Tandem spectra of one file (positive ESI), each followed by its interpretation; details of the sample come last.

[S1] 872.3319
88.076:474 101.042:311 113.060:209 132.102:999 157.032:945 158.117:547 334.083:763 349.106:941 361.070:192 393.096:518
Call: Low-mass fragments fit 158.117 C8H16NO2+, 132.102 C6H14NO2+, 113.060 C6H9O2+, 88.076 C4H10NO+. Eluted at 238 s.

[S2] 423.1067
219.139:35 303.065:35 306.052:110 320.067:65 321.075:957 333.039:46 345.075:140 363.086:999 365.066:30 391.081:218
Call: Ion C23H19O8+, likely [M+H]+ of C23H18O8; structure open. Eluted at 310 s.

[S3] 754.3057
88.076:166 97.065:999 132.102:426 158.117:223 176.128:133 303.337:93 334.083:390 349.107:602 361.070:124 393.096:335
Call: Ion C39H48NO14+, likely [M+H]+ of C39H47NO14; structure open. Class: Anthracyclines. Confidence 0.85. Eluted at 254 s.
Peaks: m/z 88.076 C4H10NO+; m/z 97.065 C6H9O+; m/z 132.102 C6H14NO2+; m/z 158.117 C8H16NO2+; m/z 176.128 C8H18NO3+; m/z 349.107 C21H17O5+; m/z 361.070 C21H13O6+

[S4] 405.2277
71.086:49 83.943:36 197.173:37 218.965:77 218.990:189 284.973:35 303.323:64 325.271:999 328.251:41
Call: Ion formula C18H38NaO6S+; adduct and structure open. Another ion of the same compound would help confirm this. Eluted at 300 s.

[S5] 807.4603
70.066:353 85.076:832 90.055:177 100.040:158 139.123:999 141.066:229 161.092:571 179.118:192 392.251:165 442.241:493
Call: Low-mass fragments fit 161.092 C6H13N2O3+, 141.066 C6H9N2O2+, 139.123 C8H15N2+, 100.040 C4H6NO2+, 90.055 C3H8NO2+, 85.076 C4H9N2+, 70.066 C4H8N+. Often a marker: 70.066 (proline immonium); isomers are possible. Eluted at 277 s.

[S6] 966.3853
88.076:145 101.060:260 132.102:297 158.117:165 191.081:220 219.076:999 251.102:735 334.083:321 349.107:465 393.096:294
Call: Low-mass fragments fit 158.117 C8H16NO2+, 132.102 C6H14NO2+, 101.060 C5H9O2+, 88.076 C4H10NO+. Eluted at 250 s.

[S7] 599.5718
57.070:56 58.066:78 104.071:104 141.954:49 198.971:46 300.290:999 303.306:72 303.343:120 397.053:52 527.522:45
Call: Ion formula probably C36H75N2O4+. Confidence 0.74. Eluted at 296 s.
Peaks: m/z 57.070 C4H9+; m/z 58.066 C3H8N+; m/z 104.071 C4H10NO2+; m/z 300.290 C18H38NO2+; m/z 303.306 C22H39+

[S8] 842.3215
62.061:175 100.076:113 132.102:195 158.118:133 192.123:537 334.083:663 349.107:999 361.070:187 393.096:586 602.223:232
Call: Ion C42H52NO17+, likely [M+H]+ of C42H51NO17; structure open. Confidence 0.78. Eluted at 243 s.
Peaks: m/z 62.061 C2H8NO+; m/z 100.076 C5H10NO+; m/z 132.102 C6H14NO2+; m/z 158.118 C8H16NO2+; m/z 192.123 C8H18NO4+; m/z 334.083 C20H14O5+•; m/z 349.107 C21H17O5+; m/z 361.070 C21H13O6+; m/z 393.096 C22H17O7+; m/z 602.223 C30H36NO12+

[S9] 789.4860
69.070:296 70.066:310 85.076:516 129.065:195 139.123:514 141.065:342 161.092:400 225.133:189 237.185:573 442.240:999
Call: Low-mass fragments fit 139.123 C8H15N2+, 85.076 C4H9N2+, 70.066 C4H8N+, 69.070 C5H9+. Often a marker: 70.066 (proline immonium); isomers are possible. Eluted at 309 s.

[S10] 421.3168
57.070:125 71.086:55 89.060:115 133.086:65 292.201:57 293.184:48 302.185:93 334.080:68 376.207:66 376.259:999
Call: Ion formula probably C23H41N4O3+. Confidence 0.67. Eluted at 282 s.
Peaks: m/z 57.070 C4H9+; m/z 71.086 C5H11+; m/z 376.259 C21H34N3O3+ (C2H7N lost)

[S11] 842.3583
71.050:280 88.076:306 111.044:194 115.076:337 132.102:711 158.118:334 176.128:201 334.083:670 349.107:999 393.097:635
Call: Low-mass fragments fit 158.118 C8H16NO2+, 132.102 C6H14NO2+, 115.076 C6H11O2+, 111.044 C6H7O2+, 88.076 C4H10NO+, 71.050 C4H7O+. Eluted at 270 s.

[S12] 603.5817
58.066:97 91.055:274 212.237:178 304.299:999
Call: Candidate ion formulas, none certain: C39H75N2O2+ 0.74. The first would be C39H74N2O2 as [M+H]+. Assuming C39H75N2O2+: fragments: 304.299 C21H38N+, 212.237 C14H30N+, 91.055 C7H7+, 58.066 C3H8N+. Eluted at 296 s.

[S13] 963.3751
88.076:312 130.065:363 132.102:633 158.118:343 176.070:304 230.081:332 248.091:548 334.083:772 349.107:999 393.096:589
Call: Low-mass fragments fit 158.118 C8H16NO2+, 132.102 C6H14NO2+, 130.065 C9H8N+, 88.076 C4H10NO+. Often a marker: 130.065 (indole methylene); isomers are possible. Eluted at 273 s.

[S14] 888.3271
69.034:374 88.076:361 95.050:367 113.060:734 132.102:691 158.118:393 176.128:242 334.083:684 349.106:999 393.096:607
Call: Low-mass fragments fit 158.118 C8H16NO2+, 132.102 C6H14NO2+, 113.060 C6H9O2+, 95.050 C6H7O+, 88.076 C4H10NO+, 69.034 C4H5O+. Eluted at 236 s.

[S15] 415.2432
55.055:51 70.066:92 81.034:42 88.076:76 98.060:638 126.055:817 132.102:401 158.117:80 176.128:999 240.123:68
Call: Candidate ion formulas, none certain: C20H35N2O7+ 0.55. Assuming C20H35N2O7+: fragment formulas: 240.123 C12H18NO4+, 176.128 C8H18NO3+, 158.117 C8H16NO2+, 132.102 C6H14NO2+, 126.055 C6H8NO2+, 98.060 C5H8NO+, 88.076 C4H10NO+, 81.034 C5H5O+, 70.066 C4H8N+, 55.055 C4H7+. Eluted at 246 s.

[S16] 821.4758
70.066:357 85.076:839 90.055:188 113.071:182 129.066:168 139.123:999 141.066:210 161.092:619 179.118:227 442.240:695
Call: Low-mass fragments fit 161.092 C6H13N2O3+, 141.066 C6H9N2O2+, 139.123 C8H15N2+, 129.066 C5H9N2O2+, 113.071 C5H9N2O+, 90.055 C3H8NO2+, 85.076 C4H9N2+, 70.066 C4H8N+. Often a marker: 70.066 (proline immonium); isomers are possible. Eluted at 292 s.

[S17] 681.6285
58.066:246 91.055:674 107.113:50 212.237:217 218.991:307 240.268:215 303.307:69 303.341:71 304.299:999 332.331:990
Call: Candidate ion formulas, none certain: C45H81N2O2+ 0.70. The first would be C45H80N2O2 as [M+H]+. Assuming C45H81N2O2+: peaks explained: 332.331 C23H42N+, 304.299 C21H38N+, 212.237 C14H30N+, 91.055 C7H7+, 58.066 C3H8N+. Eluted at 269 s.

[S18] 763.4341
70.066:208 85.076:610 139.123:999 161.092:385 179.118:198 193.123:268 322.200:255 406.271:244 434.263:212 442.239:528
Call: Low-mass fragments fit 161.092 C6H13N2O3+, 139.123 C8H15N2+, 85.076 C4H9N2+. Eluted at 302 s.

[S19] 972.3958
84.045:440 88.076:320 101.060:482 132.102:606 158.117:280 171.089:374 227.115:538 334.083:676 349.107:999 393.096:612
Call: Low-mass fragments fit 158.117 C8H16NO2+, 132.102 C6H14NO2+, 101.060 C5H9O2+, 88.076 C4H10NO+, 84.045 C4H6NO+. Often a marker: 84.045 (glutamate or glutamine fragment); isomers are possible. Eluted at 253 s.

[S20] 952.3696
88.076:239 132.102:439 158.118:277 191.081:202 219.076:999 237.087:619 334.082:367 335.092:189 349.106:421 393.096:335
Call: Low-mass fragments fit 158.118 C8H16NO2+, 132.102 C6H14NO2+, 88.076 C4H10NO+. Eluted at 235 s.

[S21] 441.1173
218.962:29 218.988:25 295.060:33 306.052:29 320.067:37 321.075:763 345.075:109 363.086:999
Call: Ion C23H21O9+, likely [M+H]+ of C23H20O9; structure open. Eluted at 310 s.

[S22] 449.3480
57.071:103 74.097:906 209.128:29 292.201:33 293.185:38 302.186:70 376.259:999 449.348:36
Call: Candidate ion formulas, none certain: C25H45N4O3+ 0.65. The first would be C25H44N4O3 as [M+H]+. Assuming C25H45N4O3+: fragments: 376.259 C21H34N3O3+, 74.097 C4H12N+, 57.071 C4H9+. Eluted at 281 s.

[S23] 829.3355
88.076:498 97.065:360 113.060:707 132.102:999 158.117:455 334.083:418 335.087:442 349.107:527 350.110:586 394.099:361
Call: Low-mass fragments fit 158.117 C8H16NO2+, 132.102 C6H14NO2+, 113.060 C6H9O2+, 97.065 C6H9O+, 88.076 C4H10NO+. Eluted at 245 s.

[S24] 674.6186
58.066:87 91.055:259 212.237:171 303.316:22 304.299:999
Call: Candidate ion formulas, none certain: C42H80N3O3+ 0.21. Low-mass fragments fit 91.055 C7H7+. Often a marker: 91.055 (benzyl or tropylium); isomers are possible. Eluted at 283 s.

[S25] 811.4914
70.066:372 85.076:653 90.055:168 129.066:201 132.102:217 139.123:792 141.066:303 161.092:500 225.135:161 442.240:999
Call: Low-mass fragments fit 161.092 C6H13N2O3+, 141.066 C6H9N2O2+, 139.123 C8H15N2+, 132.102 C6H14NO2+, 129.066 C5H9N2O2+, 90.055 C3H8NO2+, 85.076 C4H9N2+. Eluted at 265 s.

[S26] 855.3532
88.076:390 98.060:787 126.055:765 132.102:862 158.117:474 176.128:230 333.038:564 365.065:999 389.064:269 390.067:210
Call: Ion formula probably C43H55N2O16+. Another ion of the same compound would help confirm this. Confidence 0.56. Eluted at 239 s.
Peaks: m/z 88.076 C4H10NO+; m/z 98.060 C5H8NO+; m/z 126.055 C6H8NO2+; m/z 132.102 C6H14NO2+; m/z 158.117 C8H16NO2+; m/z 176.128 C8H18NO3+; m/z 390.067 C14H16NO12+

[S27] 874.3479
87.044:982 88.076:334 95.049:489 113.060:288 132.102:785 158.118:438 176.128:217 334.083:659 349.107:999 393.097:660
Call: Low-mass fragments fit 158.118 C8H16NO2+, 132.102 C6H14NO2+, 113.060 C6H9O2+, 95.049 C6H7O+, 88.076 C4H10NO+, 87.044 C4H7O2+. Eluted at 245 s.

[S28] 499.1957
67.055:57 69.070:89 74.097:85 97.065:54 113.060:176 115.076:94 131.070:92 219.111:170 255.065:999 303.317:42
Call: Ion formula probably C27H31O9+. Confidence 0.69. Eluted at 258 s.
Peaks: m/z 67.055 C5H7+; m/z 69.070 C5H9+; m/z 97.065 C6H9O+; m/z 113.060 C6H9O2+; m/z 115.076 C6H11O2+; m/z 131.070 C6H11O3+; m/z 255.065 C15H11O4+

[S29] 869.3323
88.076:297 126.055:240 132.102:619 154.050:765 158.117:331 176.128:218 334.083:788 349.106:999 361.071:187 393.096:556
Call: Low-mass fragments fit 158.117 C8H16NO2+, 154.050 C7H8NO3+, 132.102 C6H14NO2+, 126.055 C6H8NO2+, 88.076 C4H10NO+. Eluted at 234 s.

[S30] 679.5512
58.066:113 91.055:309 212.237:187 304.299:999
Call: Candidate ion formulas, none certain: C42H71N4O3+ 0.14. Low-mass fragments fit 91.055 C7H7+. Often a marker: 91.055 (benzyl or tropylium); isomers are possible. Eluted at 281 s.

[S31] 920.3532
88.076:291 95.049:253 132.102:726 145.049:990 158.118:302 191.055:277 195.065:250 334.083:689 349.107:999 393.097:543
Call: Low-mass fragments fit 158.118 C8H16NO2+, 145.049 C6H9O4+, 132.102 C6H14NO2+, 95.049 C6H7O+, 88.076 C4H10NO+. Eluted at 238 s.

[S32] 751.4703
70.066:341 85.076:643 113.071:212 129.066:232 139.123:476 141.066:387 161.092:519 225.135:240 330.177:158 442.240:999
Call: Low-mass fragments fit 161.092 C6H13N2O3+, 141.066 C6H9N2O2+, 139.123 C8H15N2+, 129.066 C5H9N2O2+, 113.071 C5H9N2O+, 85.076 C4H9N2+, 70.066 C4H8N+. Often a marker: 70.066 (proline immonium); isomers are possible. Eluted at 285 s.

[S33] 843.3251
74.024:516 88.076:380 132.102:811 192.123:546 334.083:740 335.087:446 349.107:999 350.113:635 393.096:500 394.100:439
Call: Ion C42H52NO17+, likely [M+H]+ of C42H51NO17; structure open. The selected precursor is its M+1 isotope peak. Confidence 0.72. Eluted at 242 s.

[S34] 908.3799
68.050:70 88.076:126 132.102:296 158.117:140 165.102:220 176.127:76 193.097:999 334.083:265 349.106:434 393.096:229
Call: Low-mass fragments fit 158.117 C8H16NO2+, 132.102 C6H14NO2+, 88.076 C4H10NO+. Eluted at 247 s.

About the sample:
Species: Streptomyces sp.
Mass spectrometer: Q Exactive HF
Method: high mass range acquisition
Study: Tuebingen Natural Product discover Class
Tags: Natural compounds, Streptomyces
Repository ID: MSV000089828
